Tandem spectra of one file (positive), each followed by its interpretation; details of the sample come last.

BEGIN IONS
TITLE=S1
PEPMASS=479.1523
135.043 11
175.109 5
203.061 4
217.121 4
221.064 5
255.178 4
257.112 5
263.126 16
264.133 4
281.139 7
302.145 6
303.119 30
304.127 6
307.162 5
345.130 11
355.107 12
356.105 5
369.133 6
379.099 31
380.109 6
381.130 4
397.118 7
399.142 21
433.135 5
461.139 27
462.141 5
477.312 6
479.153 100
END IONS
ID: Precursor loses H2O to 461.139, C6H8O6 to 303.119. Tentative formulas, best first: C18H27N2O13+ (93% of fragment height). Elutes at 4.4 min.

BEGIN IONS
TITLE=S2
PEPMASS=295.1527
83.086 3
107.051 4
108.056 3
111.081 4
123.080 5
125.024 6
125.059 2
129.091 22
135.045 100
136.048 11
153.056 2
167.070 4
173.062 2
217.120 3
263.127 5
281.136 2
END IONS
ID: Tentative formulas, best first: C14H22F3O3+ (100% of fragment height). Elutes at 5.9 min.

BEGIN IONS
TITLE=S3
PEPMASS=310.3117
81.071 42 C6H9+
83.086 25 C6H11+
86.061 20 C4H8NO+
91.054 32 C7H7+
93.072 45 C7H9+
95.086 46 C7H11+
97.065 56 C6H9O+
97.101 56 C7H13+
100.076 79 C5H10NO+
107.086 77 C8H11+
109.102 39 C8H13+
111.080 34 C7H11O+
111.120 34
114.091 42 C6H12NO+
114.131 17
119.085 16 C9H11+
121.101 68 C9H13+
125.098 27 C8H13O+
135.117 100 C10H15+
142.122 39 C8H16NO+
149.134 52 C11H17+
163.146 24 C12H19+
191.182 16
226.252 17 C15H32N+ (C5H8O lost)
268.304 70
275.277 41 C20H35+ (H2O + NH3 lost)
293.281 19 C20H37O+ (NH3 lost)
310.310 38 C20H40NO+ (precursor)
END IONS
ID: Tentative composition C20H40NO+. Elutes at 8.5 min.

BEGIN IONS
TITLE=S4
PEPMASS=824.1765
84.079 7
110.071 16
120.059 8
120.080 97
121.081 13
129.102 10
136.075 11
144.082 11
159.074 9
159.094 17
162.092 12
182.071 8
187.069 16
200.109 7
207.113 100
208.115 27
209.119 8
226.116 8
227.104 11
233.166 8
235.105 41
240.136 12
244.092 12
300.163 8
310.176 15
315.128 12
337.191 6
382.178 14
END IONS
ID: Low-mass fragments fit 84.079 C5H10N+. Elutes at 4.9 min.

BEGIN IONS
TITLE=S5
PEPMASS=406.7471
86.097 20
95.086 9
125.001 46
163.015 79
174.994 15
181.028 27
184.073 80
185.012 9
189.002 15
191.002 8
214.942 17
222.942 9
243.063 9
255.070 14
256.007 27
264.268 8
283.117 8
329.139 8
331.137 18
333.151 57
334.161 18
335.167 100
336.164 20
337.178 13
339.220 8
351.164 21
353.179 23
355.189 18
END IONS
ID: Low-mass fragments fit 95.086 C7H11+, 86.097 C5H12N+. Elutes at 12.3 min.

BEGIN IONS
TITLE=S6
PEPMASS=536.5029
109.099 3
250.254 19 C17H32N+
251.257 5
262.253 100 C18H32N+
263.255 18
280.262 11 C18H34NO+
281.266 8
281.297 4
282.277 31 C18H36NO+
283.286 3
299.300 4
310.312 3
363.181 3
533.331 4
END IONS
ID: Tentatively the lipid Cer 34:2;O2 (C34H65NO3, [M+H]+). Elutes at 10.0 min.

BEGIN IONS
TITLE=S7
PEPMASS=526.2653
141.021 10
159.030 13 C6H7O5+
184.074 6 C12H10NO+
191.107 38 C12H15O2+
192.108 7
205.124 45 C13H17O2+
206.125 7
217.124 20 C14H17O2+
231.145 6
245.153 29 C16H21O2+
287.202 100 C19H27O2+
288.206 21
293.194 6 C14H29O6+
367.132 7
383.004 7
463.233 19 C25H35O8+ (CH5NO2 lost)
464.228 6 C24H34NO8+ (C2H6O2 lost)
478.335 6
END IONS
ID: Likely formula C26H36O10 ([M+NH4]+, ion C26H40NO10+). This scan alone may not settle the call. Elutes at 5.4 min.

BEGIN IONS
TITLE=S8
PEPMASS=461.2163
87.045 6 C4H7O2+
95.084 5 C7H11+
113.031 4
141.019 5 C6H5O4+
143.085 4
149.129 5
169.101 7 C13H13+
173.060 13 C11H9O2+
181.105 4
189.165 9 C14H21+
197.097 31 C14H13O+
198.098 6
203.177 5
215.106 100 C14H15O2+
216.106 8
216.128 6
225.127 30 C16H17O+
227.022 5
243.136 6 C16H19O2+
267.138 6 C18H19O2+
267.174 49 C19H23O+
268.177 6
285.187 29 C19H25O2+
285.259 7
286.192 8
355.103 8
418.320 4
459.300 7
END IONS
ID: Likely formula C25H32O8 ([M+H]+, ion C25H33O8+). Elutes at 5.1 min.

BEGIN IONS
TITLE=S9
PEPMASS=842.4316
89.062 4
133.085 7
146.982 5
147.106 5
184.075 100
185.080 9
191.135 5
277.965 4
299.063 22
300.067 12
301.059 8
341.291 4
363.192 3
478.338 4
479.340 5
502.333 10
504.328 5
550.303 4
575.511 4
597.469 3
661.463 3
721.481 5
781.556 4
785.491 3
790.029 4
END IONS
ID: Likely siloxane background ion. This scan alone may not settle the call. Elutes at 7.4 min.

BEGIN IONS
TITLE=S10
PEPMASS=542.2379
86.095 5 C5H12N+
91.056 4
110.069 5
183.102 4 C10H15O3+
191.067 4
259.129 3
267.923 4
274.147 9 C16H20NO3+
298.972 4
346.112 4 C14H20NO9+
348.202 4
349.197 4
366.205 100 C23H28NO3+
367.204 33 C27H27O+
482.268 5
539.266 18
540.271 18
542.241 18 C29H36NO9+ (precursor)
END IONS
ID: Likely formula C29H35NO9 ([M+H]+, ion C29H36NO9+). Class: Piperidines. This scan alone may not settle the call. Elutes at 3.2 min.
Structure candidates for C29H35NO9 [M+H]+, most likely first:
  0.32 COc1cc2c(cc1OC1OC(C(=O)O)C(O)C(O)C1O)C(=O)C(CC1CCN(Cc3ccccc3)CC1)C2
  0.11 COc1cc2c(cc1OC1OC(C(=O)O)C(O)C(O)C1O)CC(CC1CCN(Cc3ccccc3)CC1)C2=O
  0.04 COc1cc2c(cc1OC1OC(C(=O)O)C(O)C(O)C1O)C(=O)CC2CC1CCN(Cc2ccccc2)CC1
  0.53 none of these

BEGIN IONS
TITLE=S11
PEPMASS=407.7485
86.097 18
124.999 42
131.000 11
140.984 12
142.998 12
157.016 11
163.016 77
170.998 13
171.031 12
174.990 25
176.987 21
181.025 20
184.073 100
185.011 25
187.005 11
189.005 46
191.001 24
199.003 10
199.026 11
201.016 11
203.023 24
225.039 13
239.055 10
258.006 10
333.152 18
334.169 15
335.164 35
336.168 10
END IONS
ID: Low-mass fragments fit 142.998 C5H3O5+, 86.097 C5H12N+. Elutes at 12.2 min.

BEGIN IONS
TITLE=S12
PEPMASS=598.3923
91.053 4
95.084 4
101.063 5
104.108 18 C5H14NO+
105.077 3
109.104 3
124.998 5
129.088 4
132.910 3
133.088 6
137.134 4
155.017 9
184.075 100
185.075 7
205.151 6
267.271 3
341.307 49 C21H41O3+
477.213 3
478.325 3
506.372 3
538.228 4
595.385 5
598.389 11 C32H57NO7P+ (precursor)
END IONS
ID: Tentatively the lipid LPC 24:5 (C32H56NO7P, [M+H]+). Elutes at 7.0 min.

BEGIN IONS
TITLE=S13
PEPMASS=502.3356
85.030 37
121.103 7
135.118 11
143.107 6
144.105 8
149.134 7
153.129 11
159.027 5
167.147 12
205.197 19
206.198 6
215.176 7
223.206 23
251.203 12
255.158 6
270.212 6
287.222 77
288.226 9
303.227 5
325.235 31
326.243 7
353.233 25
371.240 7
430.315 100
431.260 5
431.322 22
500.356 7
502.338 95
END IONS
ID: Low-mass fragments fit 149.134 C11H17+, 135.118 C10H15+, 121.103 C9H13+, 85.030 C4H5O2+. Tentative formulas, best first: C24H49NNaO8+ (86% of fragment height). Elutes at 5.5 min.

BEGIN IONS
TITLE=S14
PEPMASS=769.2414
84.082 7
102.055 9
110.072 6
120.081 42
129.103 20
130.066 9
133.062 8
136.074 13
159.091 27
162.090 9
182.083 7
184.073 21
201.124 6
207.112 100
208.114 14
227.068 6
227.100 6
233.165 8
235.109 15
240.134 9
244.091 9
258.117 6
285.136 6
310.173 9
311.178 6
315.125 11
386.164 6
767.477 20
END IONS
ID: Low-mass fragments fit 102.055 C4H8NO2+, 84.082 C5H10N+. Elutes at 5.7 min.

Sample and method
Species: Homo sapiens
Instrument: maXis
Material: plasma
Study: S aureus infection biomarkers
